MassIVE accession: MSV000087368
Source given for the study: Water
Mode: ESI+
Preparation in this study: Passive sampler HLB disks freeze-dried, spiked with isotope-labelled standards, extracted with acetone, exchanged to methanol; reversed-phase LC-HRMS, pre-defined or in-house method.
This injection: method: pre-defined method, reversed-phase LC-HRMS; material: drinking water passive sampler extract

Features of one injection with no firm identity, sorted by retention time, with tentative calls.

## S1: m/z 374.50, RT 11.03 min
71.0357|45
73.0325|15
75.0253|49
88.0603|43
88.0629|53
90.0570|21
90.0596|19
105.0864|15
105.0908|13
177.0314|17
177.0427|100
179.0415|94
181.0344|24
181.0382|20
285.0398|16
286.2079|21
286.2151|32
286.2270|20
Low-mass fragments fit 105.0908 C5H13O2+. No formula scored well. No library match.

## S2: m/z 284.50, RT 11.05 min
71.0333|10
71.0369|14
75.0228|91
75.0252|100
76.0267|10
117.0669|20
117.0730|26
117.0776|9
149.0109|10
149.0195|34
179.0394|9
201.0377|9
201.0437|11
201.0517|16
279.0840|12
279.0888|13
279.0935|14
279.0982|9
No formula scored well. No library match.

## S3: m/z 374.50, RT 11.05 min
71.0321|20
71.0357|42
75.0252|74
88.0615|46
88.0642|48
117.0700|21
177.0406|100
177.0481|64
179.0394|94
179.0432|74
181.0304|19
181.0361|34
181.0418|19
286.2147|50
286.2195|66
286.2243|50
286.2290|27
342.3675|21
Low-mass fragments fit 117.0700 C9H9+. No formula scored well. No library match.

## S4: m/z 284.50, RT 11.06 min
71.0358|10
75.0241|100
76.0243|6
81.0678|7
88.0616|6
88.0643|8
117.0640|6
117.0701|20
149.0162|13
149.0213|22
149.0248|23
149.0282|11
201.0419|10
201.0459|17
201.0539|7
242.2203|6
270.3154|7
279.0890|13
No formula scored well. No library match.

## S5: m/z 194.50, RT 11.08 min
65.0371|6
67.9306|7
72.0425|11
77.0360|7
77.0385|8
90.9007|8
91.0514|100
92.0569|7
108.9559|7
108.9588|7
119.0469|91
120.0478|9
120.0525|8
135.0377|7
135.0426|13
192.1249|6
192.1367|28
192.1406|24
No formula scored well. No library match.

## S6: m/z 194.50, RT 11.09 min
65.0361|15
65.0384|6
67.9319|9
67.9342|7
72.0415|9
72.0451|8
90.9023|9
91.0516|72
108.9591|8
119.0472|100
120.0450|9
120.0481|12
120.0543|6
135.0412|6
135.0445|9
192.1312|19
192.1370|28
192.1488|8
No formula scored well. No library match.

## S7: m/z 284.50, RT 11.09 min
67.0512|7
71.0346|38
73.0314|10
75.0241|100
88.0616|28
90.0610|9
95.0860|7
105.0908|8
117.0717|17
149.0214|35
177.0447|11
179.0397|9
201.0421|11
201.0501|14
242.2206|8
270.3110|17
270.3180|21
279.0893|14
No formula scored well. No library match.

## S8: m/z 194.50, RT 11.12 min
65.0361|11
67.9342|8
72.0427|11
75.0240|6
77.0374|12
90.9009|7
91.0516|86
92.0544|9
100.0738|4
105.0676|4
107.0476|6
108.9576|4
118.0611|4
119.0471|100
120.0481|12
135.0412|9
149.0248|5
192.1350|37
No formula scored well. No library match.

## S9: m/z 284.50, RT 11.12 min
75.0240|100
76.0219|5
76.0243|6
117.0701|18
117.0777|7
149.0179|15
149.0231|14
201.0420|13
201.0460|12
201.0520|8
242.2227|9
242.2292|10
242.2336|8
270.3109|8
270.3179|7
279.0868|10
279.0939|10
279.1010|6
No formula scored well. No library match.

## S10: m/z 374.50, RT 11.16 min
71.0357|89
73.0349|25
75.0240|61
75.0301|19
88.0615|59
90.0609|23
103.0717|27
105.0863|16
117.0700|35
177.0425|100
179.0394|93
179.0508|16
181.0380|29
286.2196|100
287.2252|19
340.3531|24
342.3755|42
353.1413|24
Low-mass fragments fit 117.0700 C9H9+. No formula scored well. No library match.

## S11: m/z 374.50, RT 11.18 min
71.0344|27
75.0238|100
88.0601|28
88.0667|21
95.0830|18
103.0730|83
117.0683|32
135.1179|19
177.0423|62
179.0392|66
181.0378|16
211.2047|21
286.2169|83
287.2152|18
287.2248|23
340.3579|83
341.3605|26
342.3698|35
No formula scored well. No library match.

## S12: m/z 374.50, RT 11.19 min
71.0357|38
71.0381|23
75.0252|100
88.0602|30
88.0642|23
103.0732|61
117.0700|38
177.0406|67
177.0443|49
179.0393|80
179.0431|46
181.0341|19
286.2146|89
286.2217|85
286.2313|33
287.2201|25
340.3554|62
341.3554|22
Low-mass fragments fit 117.0700 C9H9+. No formula scored well. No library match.

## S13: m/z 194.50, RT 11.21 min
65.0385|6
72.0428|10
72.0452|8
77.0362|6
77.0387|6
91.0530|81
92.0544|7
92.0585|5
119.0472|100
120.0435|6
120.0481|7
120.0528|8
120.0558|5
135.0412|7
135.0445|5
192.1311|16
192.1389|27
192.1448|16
No formula scored well. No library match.

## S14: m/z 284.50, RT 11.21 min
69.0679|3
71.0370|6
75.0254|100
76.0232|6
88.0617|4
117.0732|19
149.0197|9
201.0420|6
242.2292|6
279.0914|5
No formula scored well. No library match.

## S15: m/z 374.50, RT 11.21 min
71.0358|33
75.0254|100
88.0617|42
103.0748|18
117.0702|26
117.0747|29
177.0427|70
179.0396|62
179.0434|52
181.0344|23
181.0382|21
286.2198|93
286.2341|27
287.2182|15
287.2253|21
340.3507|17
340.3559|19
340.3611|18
Low-mass fragments fit 117.0702 C9H9+. No formula scored well. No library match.
